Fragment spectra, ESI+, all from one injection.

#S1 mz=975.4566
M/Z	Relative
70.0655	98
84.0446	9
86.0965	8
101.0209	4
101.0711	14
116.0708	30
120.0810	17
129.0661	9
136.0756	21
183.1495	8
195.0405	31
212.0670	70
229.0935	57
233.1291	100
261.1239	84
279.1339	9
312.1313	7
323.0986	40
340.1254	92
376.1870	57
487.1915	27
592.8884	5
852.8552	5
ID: Ion C47H63N10O13+, likely [M+H]+ of C47H62N10O13; structure open. (p = 0.86). tR 7.2 min.
Assigned peaks: 70.0655 C4H8N+; 84.0446 C4H6NO+; 86.0965 C5H12N+; 101.0711 C4H9N2O+; 116.0708 C5H10NO2+; 120.0810 C8H10N+; 129.0661 C5H9N2O2+; 136.0756 C8H10NO+; 183.1495 C10H19N2O+; 195.0405 C8H7N2O4+; 212.0670 C8H10N3O4+; 229.0935 C8H13N4O4+; 233.1291 C13H17N2O2+; 261.1239 C14H17N2O3+; 279.1339 C14H19N2O4+; 376.1870 C19H26N3O5+

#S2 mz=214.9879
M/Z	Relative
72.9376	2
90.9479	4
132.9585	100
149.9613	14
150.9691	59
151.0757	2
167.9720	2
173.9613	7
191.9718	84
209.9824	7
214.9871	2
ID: Reads as inorganic or metal-containing ion. (p = 0.80). tR 7.3 min.

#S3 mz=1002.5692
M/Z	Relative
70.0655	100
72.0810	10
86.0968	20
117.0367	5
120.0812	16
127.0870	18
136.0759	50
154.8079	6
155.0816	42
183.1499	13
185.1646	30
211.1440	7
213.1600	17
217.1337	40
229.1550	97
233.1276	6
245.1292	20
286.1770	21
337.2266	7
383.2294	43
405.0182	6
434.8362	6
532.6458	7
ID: Ion C52H76N9O11+, likely [M+H]+ of C52H75N9O11; structure open. (p = 0.78). tR 7.3 min.
Assigned peaks: 70.0655 C4H8N+; 72.0810 C4H10N+; 86.0968 C5H12N+; 120.0812 C8H10N+; 127.0870 C6H11N2O+; 136.0759 C8H10NO+; 155.0816 C7H11N2O2+; 183.1499 C10H19N2O+; 185.1646 C10H21N2O+; 211.1440 C11H19N2O2+; 213.1600 C11H21N2O2+; 217.1337 C13H17N2O+; 229.1550 C11H21N2O3+; 245.1292 C14H17N2O2+

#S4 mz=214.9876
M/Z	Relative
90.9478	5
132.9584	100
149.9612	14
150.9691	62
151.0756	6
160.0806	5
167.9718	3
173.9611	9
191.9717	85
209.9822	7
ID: Reads as inorganic or metal-containing ion. (p = 0.80). tR 7.4 min.

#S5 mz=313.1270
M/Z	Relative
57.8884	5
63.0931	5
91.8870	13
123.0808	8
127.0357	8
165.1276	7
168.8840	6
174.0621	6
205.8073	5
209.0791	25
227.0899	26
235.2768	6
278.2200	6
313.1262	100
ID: Ion C13H22NaO7+, likely [M+Na]+ of C13H22O7; structure open. This scan alone may not settle the call. (p = 0.87). tR 7.4 min.
Possible structures for C13H22O7 [M+Na]+ (probability): 11% COC(=O)CC(C)OC(=O)CC(C)OC(=O)CC(C)O; 89% other
Assigned peaks: 123.0808 C8H11O+ (C5H11NaO6 lost); 165.1276 C11H17O+ (C2H5NaO6 lost); 209.0791 C9H14NaO4+ (C4H8O3 lost); 227.0899 C9H16NaO5+ (C4H6O2 lost); 313.1262 C13H22NaO7+ (precursor)

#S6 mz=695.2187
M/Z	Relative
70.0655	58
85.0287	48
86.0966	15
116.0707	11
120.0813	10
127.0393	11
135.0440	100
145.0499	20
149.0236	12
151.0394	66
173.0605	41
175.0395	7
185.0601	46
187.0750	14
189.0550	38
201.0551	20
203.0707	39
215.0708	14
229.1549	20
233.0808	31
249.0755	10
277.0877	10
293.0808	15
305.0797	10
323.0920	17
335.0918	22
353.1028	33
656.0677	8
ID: Low-mass fragments fit 145.0499 C6H9O4+, 127.0393 C6H7O3+, 120.0813 C8H10N+, 116.0707 C5H10NO2+, 86.0966 C5H12N+, 85.0287 C4H5O2+, 70.0655 C4H8N+. Possible markers: 86.0966 (leucine or isoleucine immonium), 70.0655 (proline immonium). tR 7.4 min.

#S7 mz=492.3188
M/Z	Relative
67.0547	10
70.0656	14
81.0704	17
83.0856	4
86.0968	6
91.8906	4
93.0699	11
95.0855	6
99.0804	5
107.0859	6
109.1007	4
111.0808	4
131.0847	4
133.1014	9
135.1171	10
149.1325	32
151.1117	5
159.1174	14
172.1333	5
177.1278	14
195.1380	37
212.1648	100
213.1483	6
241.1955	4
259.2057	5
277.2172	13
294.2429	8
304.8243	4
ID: Ranked ion formulas (unconfirmed): C24H46NO9+, score 0.10. Low-mass fragments fit 159.1174 C12H15+, 151.1117 C10H15O+, 149.1325 C11H17+, 135.1171 C10H15+, 133.1014 C10H13+, 107.0859 C8H11+, 95.0855 C7H11+, 93.0699 C7H9+, 86.0968 C5H12N+, 81.0704 C6H9+, 70.0656 C4H8N+, 67.0547 C5H7+. tR 7.5 min.

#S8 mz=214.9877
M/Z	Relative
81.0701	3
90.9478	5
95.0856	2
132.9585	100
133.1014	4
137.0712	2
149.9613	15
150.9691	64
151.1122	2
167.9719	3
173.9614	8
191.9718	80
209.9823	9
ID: Reads as inorganic or metal-containing ion. (p = 0.80). tR 7.5 min.

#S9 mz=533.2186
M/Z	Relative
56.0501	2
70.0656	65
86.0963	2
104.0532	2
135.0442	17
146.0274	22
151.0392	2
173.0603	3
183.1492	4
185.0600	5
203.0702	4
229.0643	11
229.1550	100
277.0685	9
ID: Low-mass fragments fit 70.0656 C4H8N+. Possible markers: 70.0656 (proline immonium). tR 7.6 min.

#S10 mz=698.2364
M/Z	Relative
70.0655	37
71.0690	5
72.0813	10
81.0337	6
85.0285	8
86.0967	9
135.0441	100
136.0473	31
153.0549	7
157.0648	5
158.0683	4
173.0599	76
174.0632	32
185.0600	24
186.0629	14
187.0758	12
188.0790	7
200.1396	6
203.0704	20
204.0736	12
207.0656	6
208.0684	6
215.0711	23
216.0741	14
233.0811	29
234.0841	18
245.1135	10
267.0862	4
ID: Low-mass fragments fit 153.0549 C8H9O3+, 86.0967 C5H12N+, 85.0285 C4H5O2+, 81.0337 C5H5O+, 72.0813 C4H10N+, 70.0655 C4H8N+. Possible markers: 70.0655 (proline immonium). tR 7.7 min.

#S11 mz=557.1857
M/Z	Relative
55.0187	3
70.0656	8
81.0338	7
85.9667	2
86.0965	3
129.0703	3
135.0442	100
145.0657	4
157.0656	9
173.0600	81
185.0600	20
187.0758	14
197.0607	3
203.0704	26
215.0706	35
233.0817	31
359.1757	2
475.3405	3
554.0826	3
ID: Ion formula probably C25H33O14+. (p = 0.84). tR 7.7 min.
Assigned peaks: 81.0338 C5H5O+; 135.0442 C8H7O2+; 157.0656 C11H9O+; 173.0600 C11H9O2+; 185.0600 C12H9O2+; 187.0758 C12H11O2+; 203.0704 C12H11O3+; 215.0706 C13H11O3+; 233.0817 C13H13O4+

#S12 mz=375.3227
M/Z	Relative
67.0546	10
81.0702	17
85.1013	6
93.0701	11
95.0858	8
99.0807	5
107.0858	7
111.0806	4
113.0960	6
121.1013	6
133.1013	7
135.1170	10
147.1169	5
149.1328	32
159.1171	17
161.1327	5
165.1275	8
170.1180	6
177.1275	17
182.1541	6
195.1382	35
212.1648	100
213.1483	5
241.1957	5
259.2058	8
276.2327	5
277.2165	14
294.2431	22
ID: Ranked ion formulas (unconfirmed): C20H43N2O4+, score 0.19. Low-mass fragments fit 170.1180 C9H16NO2+, 165.1275 C11H17O+, 159.1171 C12H15+, 149.1328 C11H17+, 147.1169 C11H15+, 135.1170 C10H15+, 133.1013 C10H13+, 121.1013 C9H13+, 113.0960 C7H13O+, 107.0858 C8H11+, 95.0858 C7H11+, 93.0701 C7H9+, 85.1013 C6H13+, 81.0702 C6H9+, 67.0546 C5H7+. tR 8.1 min.

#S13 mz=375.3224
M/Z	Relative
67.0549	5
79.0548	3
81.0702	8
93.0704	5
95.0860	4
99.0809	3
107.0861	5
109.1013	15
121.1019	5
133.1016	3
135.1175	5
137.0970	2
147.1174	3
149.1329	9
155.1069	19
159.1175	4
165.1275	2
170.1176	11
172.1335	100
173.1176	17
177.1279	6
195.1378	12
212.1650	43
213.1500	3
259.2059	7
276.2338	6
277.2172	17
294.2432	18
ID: Ranked ion formulas (unconfirmed): C20H43N2O4+, score 0.37. Low-mass fragments fit 173.1176 C9H17O3+, 172.1335 C9H18NO2+, 170.1176 C9H16NO2+, 155.1069 C9H15O2+, 149.1329 C11H17+, 135.1175 C10H15+, 109.1013 C8H13+, 81.0702 C6H9+. tR 8.3 min.

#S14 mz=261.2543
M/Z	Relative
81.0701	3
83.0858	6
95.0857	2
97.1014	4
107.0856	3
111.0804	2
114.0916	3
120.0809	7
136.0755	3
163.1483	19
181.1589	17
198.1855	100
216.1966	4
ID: Ion formula probably C14H33N2O2+. (p = 0.69). tR 8.3 min.
Assigned peaks: 83.0858 C6H11+ (C8H22N2O2 lost); 198.1855 C12H24NO+ (C2H9NO lost)

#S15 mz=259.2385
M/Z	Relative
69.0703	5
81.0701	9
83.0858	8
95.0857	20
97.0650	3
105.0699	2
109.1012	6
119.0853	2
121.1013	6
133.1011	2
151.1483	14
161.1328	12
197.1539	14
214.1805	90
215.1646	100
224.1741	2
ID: Ion formula probably C14H31N2O2+. The call may need more than this one scan. Some main peaks are unassigned, so the spectrum may be mixed. tR 8.3 min.

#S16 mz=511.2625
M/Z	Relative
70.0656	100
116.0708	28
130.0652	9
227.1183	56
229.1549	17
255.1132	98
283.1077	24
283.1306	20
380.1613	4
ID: Ranked ion formulas (unconfirmed): C29H39N2O4S+, score 0.09. Low-mass fragments fit 130.0652 C9H8N+, 116.0708 C5H10NO2+, 70.0656 C4H8N+. Possible markers: 70.0656 (proline immonium). tR 8.5 min.

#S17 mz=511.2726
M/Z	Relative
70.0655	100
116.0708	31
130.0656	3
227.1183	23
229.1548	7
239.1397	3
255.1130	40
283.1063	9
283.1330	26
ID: Low-mass fragments fit 116.0708 C5H10NO2+, 70.0655 C4H8N+. Possible markers: 70.0655 (proline immonium). tR 8.5 min.

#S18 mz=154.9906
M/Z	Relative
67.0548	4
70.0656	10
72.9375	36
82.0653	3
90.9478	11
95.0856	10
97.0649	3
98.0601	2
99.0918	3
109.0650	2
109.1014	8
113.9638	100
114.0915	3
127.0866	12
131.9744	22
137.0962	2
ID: Likely iron adduct ion: FeC4H7N2O+. (p = 0.95). tR 8.6 min.

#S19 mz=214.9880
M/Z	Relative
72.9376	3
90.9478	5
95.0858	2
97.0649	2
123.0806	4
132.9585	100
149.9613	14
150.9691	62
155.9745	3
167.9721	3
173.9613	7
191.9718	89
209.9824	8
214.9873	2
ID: Reads as inorganic or metal-containing ion. (p = 0.80). tR 8.6 min.

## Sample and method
Source given for the study: 818|Bacteroides thetaiotaomicron
Acquired on: Q Exactive
Time: 0 h
Medium: PSB
Treatment: Buns extract
Method: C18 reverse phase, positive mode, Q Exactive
Extract: C18 SPE, methanol-water (1:1)
Title: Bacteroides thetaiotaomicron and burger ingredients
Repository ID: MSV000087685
